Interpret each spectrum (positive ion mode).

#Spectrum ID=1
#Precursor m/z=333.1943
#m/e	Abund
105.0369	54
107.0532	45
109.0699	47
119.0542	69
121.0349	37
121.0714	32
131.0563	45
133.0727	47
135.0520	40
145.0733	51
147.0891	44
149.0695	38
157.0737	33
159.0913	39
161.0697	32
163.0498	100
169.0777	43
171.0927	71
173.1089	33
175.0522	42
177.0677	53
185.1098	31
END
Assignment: Unknown. RT 4.0 min.

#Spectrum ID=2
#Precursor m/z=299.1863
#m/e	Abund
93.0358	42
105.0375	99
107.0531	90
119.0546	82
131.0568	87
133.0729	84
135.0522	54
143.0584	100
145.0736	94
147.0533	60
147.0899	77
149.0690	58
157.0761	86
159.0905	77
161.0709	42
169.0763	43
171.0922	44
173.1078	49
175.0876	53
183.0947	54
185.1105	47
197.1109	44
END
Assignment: Small ions: 173.1078 C11H13N2+, 171.0922 C11H11N2+, 157.0761 C10H9N2+. RT 4.0 min.

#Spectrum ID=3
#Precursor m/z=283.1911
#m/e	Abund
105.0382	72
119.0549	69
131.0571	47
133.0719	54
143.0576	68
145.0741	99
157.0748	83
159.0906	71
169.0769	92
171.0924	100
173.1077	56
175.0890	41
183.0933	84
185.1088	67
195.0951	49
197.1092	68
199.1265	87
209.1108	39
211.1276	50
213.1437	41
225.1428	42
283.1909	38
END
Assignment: Small ions: 173.1077 C11H13N2+. RT 4.1 min.

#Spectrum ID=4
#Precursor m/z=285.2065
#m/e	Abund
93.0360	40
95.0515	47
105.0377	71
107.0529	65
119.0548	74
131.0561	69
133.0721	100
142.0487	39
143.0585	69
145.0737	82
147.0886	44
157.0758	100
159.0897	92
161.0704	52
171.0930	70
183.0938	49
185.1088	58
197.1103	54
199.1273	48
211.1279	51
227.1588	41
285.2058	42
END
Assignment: Small ions: 157.0758 C10H9N2+. RT 3.7 min.

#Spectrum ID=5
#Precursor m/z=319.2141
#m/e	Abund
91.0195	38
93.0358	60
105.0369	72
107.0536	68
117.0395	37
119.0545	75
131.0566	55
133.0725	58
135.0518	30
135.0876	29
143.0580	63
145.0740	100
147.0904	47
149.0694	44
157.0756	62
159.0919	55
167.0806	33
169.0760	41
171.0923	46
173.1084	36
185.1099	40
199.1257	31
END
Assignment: Small ions: 171.0923 C11H11N2+, 157.0756 C10H9N2+. RT 4.2 min.

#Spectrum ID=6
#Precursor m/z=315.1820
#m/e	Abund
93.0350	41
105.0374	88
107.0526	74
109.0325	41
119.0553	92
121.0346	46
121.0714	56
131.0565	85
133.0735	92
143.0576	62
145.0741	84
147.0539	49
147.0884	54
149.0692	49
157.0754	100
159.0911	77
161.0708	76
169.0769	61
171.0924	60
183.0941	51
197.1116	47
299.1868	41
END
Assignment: Unassigned. RT 4.2 min.

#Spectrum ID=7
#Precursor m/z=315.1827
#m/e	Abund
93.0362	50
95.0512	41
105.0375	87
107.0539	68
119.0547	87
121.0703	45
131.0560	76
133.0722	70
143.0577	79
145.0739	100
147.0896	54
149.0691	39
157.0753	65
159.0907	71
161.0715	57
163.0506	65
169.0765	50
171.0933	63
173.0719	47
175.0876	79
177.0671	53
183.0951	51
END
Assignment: Small ions: 169.0765 C11H9N2+. RT 3.8 min.

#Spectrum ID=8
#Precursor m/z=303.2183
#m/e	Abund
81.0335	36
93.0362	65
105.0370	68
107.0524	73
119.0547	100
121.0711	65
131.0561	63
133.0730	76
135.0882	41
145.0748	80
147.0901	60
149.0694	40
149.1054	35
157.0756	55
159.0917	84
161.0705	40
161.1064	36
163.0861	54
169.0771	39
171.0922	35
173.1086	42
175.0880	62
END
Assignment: Small ions: 171.0922 C11H11N2+, 157.0756 C10H9N2+, 81.0335 C5H5O+. RT 4.0 min.

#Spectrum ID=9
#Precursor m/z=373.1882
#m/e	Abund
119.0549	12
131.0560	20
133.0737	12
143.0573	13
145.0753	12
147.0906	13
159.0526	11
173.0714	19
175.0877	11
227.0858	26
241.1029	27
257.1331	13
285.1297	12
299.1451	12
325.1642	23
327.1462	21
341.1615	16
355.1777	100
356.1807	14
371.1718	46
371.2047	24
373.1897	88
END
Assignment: Precursor loses H2O to 355.1777, CH4O to 341.1615, C2H6O to 327.1462. Formula candidates: C19H25N4O4+ 0.32. RT 3.7 min.

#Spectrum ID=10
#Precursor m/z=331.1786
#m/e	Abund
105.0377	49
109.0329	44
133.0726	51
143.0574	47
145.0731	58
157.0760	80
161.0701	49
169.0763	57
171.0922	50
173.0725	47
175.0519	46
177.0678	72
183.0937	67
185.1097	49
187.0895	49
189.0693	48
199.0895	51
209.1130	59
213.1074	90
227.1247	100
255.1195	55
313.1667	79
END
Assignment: Precursor loses H2O to 313.1667. Small ions: 171.0922 C11H11N2+, 157.0760 C10H9N2+. RT 3.8 min.

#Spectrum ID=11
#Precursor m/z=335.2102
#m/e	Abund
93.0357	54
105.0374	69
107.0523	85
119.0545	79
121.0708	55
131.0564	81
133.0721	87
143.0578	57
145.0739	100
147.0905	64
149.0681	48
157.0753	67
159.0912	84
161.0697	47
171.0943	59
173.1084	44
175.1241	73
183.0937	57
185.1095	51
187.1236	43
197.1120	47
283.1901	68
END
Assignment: No confident match or formula. RT 4.3 min.

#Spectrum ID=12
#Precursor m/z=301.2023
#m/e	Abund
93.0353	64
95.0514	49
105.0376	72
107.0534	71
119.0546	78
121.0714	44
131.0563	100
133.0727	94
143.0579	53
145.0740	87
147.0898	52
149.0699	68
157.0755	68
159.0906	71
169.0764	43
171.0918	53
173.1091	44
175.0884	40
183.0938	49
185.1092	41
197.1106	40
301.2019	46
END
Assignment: Small ions: 171.0918 C11H11N2+, 169.0764 C11H9N2+, 157.0755 C10H9N2+. RT 3.7 min.

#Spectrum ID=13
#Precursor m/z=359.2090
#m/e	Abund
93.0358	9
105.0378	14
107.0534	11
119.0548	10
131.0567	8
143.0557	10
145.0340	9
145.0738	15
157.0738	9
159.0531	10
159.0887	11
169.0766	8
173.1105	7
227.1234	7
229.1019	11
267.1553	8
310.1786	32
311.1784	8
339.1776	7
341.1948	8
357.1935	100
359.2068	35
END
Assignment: Small ions: 169.0766 C11H9N2+. Formula candidates: C19H27N4O3+ 0.14. RT 4.2 min.

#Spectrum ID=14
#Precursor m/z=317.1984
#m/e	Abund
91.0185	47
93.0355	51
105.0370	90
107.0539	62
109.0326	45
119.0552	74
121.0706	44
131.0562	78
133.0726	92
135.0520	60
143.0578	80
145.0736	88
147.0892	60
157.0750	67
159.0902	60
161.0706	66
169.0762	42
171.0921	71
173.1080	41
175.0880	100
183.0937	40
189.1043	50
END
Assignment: Small ions: 173.1080 C11H13N2+, 171.0921 C11H11N2+. RT 3.6 min.

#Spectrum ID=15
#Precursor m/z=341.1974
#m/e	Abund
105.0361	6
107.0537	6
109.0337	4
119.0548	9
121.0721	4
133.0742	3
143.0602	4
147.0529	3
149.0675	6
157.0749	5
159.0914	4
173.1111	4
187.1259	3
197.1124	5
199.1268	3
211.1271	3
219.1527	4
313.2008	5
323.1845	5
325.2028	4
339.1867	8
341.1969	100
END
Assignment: Precursor loses CO to 313.2008. Small ions: 143.0602 C9H7N2+. RT 4.1 min.

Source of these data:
Organism: Sarcophyton trocheliophorum
Acquired on: maXis
Sample: latitude and longitude as deposited: 7.08 N, 134.26 E; material: soft coral tissue, dried; method: C18 reverse phase, ESI positive, maXis; extract: dichloromethane-methanol (1:1)
Study: Sarcophyton coral samples from Palau
